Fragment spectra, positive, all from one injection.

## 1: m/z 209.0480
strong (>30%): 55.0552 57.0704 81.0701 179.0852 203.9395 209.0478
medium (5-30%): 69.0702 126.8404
Reads as inorganic or metal-containing ion. A better scan would help confirm this. (p = 0.78). Elutes at 717 s.

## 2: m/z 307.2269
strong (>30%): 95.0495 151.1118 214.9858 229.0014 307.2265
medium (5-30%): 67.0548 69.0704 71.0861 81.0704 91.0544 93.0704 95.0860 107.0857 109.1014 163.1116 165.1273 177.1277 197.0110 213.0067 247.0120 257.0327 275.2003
Composition C19H31O3+; not identified further. A better scan would help confirm this. (p = 0.94). Elutes at 720 s.

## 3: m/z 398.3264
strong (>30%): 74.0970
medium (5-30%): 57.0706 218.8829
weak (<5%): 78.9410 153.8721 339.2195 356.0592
Ion formula probably C23H44NO4+. (p = 0.79). Elutes at 722 s.

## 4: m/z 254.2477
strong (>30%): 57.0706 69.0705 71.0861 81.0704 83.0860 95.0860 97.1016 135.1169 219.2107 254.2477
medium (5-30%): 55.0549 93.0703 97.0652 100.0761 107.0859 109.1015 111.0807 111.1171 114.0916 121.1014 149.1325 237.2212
Main product ions: 219.2107 C16H27+, 97.1016 C7H13+, 83.0860 C6H11+, 81.0704 C6H9+, 69.0705 C5H9+, 57.0706 C4H9+. Ion C16H32NO+, likely [M+H]+ of C16H31NO; structure open. Class: Fatty Acyls. (p = 0.75). Elutes at 726 s.

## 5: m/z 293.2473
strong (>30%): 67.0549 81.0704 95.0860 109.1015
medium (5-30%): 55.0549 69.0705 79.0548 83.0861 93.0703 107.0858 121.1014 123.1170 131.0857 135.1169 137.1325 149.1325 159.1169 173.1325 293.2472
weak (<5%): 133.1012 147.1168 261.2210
A weak lead: FA 18:3 methyl ester, C19H32O2, [M+H]+. (p = 0.84). Elutes at 732 s.

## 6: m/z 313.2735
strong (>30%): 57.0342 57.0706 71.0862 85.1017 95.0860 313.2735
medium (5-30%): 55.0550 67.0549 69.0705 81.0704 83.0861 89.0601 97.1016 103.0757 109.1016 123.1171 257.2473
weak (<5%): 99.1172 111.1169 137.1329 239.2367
Likely the lipid MG 16:0 (C19H38O4, [M+H-H2O]+). (p = 0.84). Elutes at 734 s.

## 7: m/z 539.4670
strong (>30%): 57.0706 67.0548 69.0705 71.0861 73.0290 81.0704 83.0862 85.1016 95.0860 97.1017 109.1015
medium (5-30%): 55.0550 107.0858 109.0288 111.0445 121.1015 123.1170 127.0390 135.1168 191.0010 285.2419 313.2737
Fragment formulas: 95.0860 C7H11+, 71.0861 C5H11+, 57.0706 C4H9+. Ion C33H63O5+, likely [M+H]+ of C33H62O5; structure open. Class: Glycerolipids. (p = 0.90). Elutes at 735 s.

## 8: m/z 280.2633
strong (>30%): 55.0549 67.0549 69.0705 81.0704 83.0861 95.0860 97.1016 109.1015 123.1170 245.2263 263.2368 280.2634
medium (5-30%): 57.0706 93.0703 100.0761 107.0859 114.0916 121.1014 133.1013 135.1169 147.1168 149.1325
Fragment formulas: 95.0860 C7H11+, 83.0861 C6H11+, 81.0704 C6H9+, 69.0705 C5H9+. A weak lead: FA 18:2 amide, C18H33NO, [M+H]+. (p = 0.66). Elutes at 736 s.

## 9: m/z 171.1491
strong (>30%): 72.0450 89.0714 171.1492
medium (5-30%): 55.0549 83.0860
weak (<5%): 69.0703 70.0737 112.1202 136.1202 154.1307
Ion C9H19N2O+, likely [M+H]+ of C9H18N2O; structure open. (p = 0.89). Elutes at 736 s.
Candidates for C9H18N2O [M+H]+, with the chance of each: 3-Cyclohexyl-1,1-dimethylurea, CN(C)C(=O)NC1CCCCC1: 28% | none of these: 72%

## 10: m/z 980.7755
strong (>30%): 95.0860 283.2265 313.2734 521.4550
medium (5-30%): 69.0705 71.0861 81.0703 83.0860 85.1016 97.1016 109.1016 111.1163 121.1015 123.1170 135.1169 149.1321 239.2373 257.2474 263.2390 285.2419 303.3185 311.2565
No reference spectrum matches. Formula: undetermined. By mass alone: 109.1016 C8H13+, 95.0860 C7H11+, 83.0860 C6H11+, 81.0703 C6H9+, 71.0861 C5H11+. Elutes at 741 s.

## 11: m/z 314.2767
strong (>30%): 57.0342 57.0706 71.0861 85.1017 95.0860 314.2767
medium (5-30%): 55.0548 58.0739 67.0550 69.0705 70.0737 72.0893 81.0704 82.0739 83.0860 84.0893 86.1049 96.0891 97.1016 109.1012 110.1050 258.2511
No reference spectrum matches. Formula: undetermined. By mass alone: 95.0860 C7H11+, 85.1017 C6H13+, 81.0704 C6H9+, 71.0861 C5H11+, 69.0705 C5H9+. Elutes at 745 s.

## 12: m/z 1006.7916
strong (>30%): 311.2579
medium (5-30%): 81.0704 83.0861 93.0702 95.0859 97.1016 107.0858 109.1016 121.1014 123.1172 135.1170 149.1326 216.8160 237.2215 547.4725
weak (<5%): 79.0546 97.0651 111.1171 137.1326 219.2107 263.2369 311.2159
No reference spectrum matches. Formula: undetermined. By mass alone: 121.1014 C9H13+, 97.1016 C7H13+, 95.0859 C7H11+, 83.0861 C6H11+, 81.0704 C6H9+. Elutes at 745 s.

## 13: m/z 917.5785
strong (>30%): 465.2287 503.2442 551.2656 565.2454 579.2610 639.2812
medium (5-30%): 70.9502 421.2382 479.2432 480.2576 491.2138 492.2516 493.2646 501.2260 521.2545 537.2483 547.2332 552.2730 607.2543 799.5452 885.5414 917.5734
Fragment formulas: 579.2610 C34H35N4O5+, 565.2454 C33H33N4O5+, 552.2730 C30H38N3O7+, 551.2656 C33H35N4O4+, 521.2545 C31H37O7+, 503.2442 C31H35O6+. Ion formula probably C56H77N4O7+. (p = 0.54). Elutes at 745 s.
Candidates for C56H76N4O7 [M+H]+, with the chance of each: C=Cc1c(C)c2cc3nc(c4c5nc(cc6[nH]c(cc1[nH]2)c(C)c6CC)C(C)=C5C(=O)OC4(OC)C(=O)OC)C(CCC(=O)OCC=C(C)CCCC(C)CCCC(C)CCCC(C)C)C3C: 27% | C=Cc1c2[nH]c(c1C)C=C1N=C(C(=C(O)C(=O)OC)C3=NC(=CC4=NC(=C2)C(C)=C4CC)C(C)=C3C(=O)OC)C(CCC(=O)OCC=C(C)CCCC(C)CCCC(C)CCCC(C)C)C1C: 4% | none of these: 69%

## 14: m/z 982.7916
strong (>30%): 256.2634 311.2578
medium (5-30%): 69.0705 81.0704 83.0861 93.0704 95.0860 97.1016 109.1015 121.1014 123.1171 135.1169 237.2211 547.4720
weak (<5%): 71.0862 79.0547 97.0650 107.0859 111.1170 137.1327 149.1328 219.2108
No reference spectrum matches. Formula: undetermined. By mass alone: 121.1014 C9H13+, 95.0860 C7H11+, 83.0861 C6H11+, 81.0704 C6H9+, 69.0705 C5H9+. Elutes at 747 s.

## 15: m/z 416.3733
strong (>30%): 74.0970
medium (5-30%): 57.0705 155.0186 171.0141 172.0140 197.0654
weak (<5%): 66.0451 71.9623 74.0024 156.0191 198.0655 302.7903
Ion formula probably C24H50NO4+. (p = 0.51). Elutes at 747 s.

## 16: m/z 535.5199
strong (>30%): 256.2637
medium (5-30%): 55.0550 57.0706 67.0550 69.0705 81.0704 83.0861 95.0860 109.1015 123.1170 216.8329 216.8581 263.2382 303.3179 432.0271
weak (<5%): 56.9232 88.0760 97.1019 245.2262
Ion formula probably C34H67N2O2+. This ion alone may not settle the call. (p = 0.62). Elutes at 748 s.

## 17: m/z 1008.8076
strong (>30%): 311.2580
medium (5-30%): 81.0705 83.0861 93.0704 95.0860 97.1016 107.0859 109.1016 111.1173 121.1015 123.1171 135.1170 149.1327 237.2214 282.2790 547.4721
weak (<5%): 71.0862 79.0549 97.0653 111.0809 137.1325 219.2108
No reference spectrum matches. Formula: undetermined. By mass alone: 121.1015 C9H13+, 97.1016 C7H13+, 95.0860 C7H11+, 83.0861 C6H11+, 81.0705 C6H9+. Elutes at 753 s.

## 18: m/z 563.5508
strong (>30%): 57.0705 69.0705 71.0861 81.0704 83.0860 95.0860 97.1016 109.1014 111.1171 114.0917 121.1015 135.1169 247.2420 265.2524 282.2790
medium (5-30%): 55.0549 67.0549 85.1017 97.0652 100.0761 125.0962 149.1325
Composition C36H71N2O2+; not identified further. Class: Fatty Acyls. (p = 1.00). Elutes at 760 s.

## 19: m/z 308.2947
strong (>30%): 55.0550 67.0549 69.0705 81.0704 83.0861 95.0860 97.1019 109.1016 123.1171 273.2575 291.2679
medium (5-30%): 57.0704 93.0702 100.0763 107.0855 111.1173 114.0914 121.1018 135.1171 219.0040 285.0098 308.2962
Fragments: 109.1016 C8H13+, 95.0860 C7H11+, 83.0861 C6H11+, 81.0704 C6H9+, 69.0705 C5H9+, 67.0549 C5H7+. A weak lead: FA 20:2 amide, C20H37NO, [M+H]+. (p = 0.59). Elutes at 761 s.

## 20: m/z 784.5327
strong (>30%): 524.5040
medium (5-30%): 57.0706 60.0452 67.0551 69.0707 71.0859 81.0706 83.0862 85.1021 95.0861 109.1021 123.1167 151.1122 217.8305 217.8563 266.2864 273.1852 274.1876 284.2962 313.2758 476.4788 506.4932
Fragment formulas: 524.5040 C33H66NO3+, 273.1852 C18H25O2+, 95.0861 C7H11+, 69.0707 C5H9+. A weak lead: PI-Cer 33:0;O3, C39H78NO12P, [M+H]+. (p = 0.68). Elutes at 764 s.

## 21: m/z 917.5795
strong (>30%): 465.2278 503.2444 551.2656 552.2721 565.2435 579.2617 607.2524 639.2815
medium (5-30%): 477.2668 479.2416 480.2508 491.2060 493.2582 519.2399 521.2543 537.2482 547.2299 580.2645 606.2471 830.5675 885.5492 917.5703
Ion formula probably C56H77N4O7+. (p = 0.54). Elutes at 775 s.
Candidates for C56H76N4O7 [M+H]+, with the chance of each: C=Cc1c(C)c2cc3nc(c4c5nc(cc6[nH]c(cc1[nH]2)c(C)c6CC)C(C)=C5C(=O)OC4(OC)C(=O)OC)C(CCC(=O)OCC=C(C)CCCC(C)CCCC(C)CCCC(C)C)C3C: 27% | C=Cc1c2[nH]c(c1C)C=C1N=C(C(=C(O)C(=O)OC)C3=NC(=CC4=NC(=C2)C(C)=C4CC)C(C)=C3C(=O)OC)C(CCC(=O)OCC=C(C)CCCC(C)CCCC(C)CCCC(C)C)C1C: 4% | none of these: 69%

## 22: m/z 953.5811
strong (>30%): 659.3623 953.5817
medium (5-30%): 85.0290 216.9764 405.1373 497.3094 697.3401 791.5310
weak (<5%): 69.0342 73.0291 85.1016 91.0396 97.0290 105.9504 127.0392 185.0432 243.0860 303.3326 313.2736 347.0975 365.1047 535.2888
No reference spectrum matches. Formula: undetermined. Losses from the precursor: C6H10O5 to 791.5310. By mass alone: 127.0392 C6H7O3+, 97.0290 C5H5O2+, 91.0396 C3H7O3+, 85.0290 C4H5O2+, 73.0291 C3H5O2+. Elutes at 776 s.

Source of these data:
Organism or sample type: Synechococcus sp. PCC 7502
Mass spectrometer: Q Exactive HF
Extract: methanol-water (4:1)
Material: cell pellet
Method: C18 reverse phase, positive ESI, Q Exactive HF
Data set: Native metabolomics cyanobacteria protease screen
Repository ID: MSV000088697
